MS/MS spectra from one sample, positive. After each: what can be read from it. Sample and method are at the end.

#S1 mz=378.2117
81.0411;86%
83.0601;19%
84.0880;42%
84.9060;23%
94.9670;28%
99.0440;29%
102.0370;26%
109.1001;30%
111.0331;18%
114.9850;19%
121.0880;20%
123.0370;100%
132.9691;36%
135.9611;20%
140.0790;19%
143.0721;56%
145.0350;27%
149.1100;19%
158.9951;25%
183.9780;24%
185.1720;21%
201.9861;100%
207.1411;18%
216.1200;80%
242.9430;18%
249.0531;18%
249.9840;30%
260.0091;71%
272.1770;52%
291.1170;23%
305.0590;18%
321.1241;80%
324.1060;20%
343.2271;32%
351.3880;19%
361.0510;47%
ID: Not annotated. Retention time: 9.7 min.

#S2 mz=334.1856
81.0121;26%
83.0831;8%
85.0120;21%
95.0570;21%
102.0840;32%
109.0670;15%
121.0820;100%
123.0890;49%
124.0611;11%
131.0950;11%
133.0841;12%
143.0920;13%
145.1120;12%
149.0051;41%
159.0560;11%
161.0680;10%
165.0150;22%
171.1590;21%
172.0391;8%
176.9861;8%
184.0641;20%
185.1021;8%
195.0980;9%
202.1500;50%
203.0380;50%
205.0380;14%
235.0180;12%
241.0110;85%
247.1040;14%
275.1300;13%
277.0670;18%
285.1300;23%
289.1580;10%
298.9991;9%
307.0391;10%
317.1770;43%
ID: Not annotated. Retention time: 9.7 min.

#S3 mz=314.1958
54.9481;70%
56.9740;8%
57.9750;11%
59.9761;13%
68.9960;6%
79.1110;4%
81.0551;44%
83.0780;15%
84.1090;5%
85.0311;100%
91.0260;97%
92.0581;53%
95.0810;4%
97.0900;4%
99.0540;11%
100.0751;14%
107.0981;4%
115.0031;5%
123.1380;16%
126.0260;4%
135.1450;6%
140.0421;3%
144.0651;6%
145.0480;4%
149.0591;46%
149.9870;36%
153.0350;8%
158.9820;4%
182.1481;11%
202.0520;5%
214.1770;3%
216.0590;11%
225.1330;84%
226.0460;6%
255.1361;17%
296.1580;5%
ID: No confident match or formula. Retention time: 9.7 min.

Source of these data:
Organism: Homo sapiens
MS platform: Orbitrap Eclipse
Study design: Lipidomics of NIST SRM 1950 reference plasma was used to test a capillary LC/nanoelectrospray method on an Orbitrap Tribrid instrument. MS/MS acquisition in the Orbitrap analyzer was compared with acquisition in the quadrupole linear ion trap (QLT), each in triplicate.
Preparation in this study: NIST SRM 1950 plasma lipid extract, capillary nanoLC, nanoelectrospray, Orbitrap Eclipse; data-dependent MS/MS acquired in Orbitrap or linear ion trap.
Method: MS/MS in quadrupole linear ion trap
Material: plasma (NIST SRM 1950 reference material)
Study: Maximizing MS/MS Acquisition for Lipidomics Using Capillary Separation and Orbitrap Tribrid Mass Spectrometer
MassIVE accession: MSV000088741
